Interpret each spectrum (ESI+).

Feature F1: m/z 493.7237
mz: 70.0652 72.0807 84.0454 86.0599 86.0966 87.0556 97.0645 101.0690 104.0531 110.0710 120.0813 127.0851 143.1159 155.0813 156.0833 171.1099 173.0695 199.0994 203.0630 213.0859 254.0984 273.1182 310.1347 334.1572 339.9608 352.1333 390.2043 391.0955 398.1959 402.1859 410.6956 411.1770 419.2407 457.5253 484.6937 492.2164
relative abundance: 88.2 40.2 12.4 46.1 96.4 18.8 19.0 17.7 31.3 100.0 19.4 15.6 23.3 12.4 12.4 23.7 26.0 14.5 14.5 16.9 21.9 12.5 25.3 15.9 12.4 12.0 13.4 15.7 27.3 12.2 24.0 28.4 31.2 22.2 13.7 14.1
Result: Fragments with one fitting formula: 86.0966 C5H12N+, 86.0599 C4H8NO+, 70.0652 C4H8N+.

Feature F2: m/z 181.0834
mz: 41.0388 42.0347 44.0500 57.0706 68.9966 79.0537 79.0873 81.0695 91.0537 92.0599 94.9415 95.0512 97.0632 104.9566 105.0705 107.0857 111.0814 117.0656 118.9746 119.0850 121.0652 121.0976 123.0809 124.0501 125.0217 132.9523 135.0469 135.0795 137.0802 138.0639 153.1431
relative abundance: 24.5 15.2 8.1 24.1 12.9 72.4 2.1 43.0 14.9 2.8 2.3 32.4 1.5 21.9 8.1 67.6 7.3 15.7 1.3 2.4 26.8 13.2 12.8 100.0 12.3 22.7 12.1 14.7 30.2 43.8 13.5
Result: Losses from the precursor: C4H8 to 125.0217. Fragments: 121.0652 C8H9O+, 107.0857 C8H11+, 81.0695 C6H9+, 79.0537 C6H7+, 57.0706 C4H9+, 41.0388 C3H5+. Tentative composition C8H14NaO3+. (p = 0.57).

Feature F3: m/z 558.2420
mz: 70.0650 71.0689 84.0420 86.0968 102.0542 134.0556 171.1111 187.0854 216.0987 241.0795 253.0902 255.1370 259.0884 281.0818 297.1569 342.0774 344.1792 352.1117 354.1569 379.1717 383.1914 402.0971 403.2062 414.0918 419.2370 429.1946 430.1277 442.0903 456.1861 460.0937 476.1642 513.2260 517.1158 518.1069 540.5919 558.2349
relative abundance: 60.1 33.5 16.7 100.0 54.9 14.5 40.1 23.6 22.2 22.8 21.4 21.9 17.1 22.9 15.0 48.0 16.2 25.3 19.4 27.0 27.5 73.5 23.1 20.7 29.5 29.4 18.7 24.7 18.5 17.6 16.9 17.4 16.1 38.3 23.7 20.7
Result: Fragments with one fitting formula: 102.0542 C4H8NO2+, 86.0968 C5H12N+, 70.0650 C4H8N+.

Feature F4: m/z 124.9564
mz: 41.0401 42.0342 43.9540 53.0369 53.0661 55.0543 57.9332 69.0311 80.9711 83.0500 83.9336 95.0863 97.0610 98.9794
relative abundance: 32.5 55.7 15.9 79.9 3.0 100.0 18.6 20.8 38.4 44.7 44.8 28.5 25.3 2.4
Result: Unassigned.

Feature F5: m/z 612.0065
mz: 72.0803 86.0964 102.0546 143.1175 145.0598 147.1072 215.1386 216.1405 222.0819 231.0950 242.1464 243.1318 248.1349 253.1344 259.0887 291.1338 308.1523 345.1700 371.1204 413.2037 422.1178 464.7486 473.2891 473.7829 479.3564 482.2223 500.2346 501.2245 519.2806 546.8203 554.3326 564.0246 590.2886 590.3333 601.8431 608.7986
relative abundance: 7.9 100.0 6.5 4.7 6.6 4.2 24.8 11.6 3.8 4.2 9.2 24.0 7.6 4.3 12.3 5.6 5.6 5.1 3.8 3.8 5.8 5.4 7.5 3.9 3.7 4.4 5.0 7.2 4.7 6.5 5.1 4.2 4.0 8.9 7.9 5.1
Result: Fragments with one fitting formula: 145.0598 C5H9N2O3+, 86.0964 C5H12N+, 72.0803 C4H10N+.

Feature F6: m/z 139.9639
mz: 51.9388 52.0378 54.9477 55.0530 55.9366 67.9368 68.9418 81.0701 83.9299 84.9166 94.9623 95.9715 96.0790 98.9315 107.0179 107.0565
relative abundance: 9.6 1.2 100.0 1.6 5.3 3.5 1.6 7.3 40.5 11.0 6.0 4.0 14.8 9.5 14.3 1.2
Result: Likely inorganic or metal-containing ion. (p = 0.80).

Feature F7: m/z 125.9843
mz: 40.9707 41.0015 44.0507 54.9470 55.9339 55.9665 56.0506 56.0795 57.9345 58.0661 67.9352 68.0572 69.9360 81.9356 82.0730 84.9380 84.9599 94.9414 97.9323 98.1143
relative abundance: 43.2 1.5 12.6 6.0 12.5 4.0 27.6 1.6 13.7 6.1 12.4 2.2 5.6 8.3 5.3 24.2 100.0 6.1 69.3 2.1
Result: Likely inorganic or metal-containing ion. (p = 0.80).

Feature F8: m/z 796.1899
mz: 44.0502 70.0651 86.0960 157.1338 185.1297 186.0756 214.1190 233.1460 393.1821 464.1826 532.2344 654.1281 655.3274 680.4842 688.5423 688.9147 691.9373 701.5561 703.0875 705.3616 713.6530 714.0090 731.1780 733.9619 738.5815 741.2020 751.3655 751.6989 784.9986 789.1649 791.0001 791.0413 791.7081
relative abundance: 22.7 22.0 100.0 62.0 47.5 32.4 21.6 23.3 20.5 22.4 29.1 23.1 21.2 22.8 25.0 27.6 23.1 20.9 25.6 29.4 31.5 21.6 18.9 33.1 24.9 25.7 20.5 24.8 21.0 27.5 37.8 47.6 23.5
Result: Fragments with one fitting formula: 86.0960 C5H12N+, 70.0651 C4H8N+, 44.0502 C2H6N+.

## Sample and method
Species: Homo sapiens
Instrument: 6545 Q-TOF LC/MS
Study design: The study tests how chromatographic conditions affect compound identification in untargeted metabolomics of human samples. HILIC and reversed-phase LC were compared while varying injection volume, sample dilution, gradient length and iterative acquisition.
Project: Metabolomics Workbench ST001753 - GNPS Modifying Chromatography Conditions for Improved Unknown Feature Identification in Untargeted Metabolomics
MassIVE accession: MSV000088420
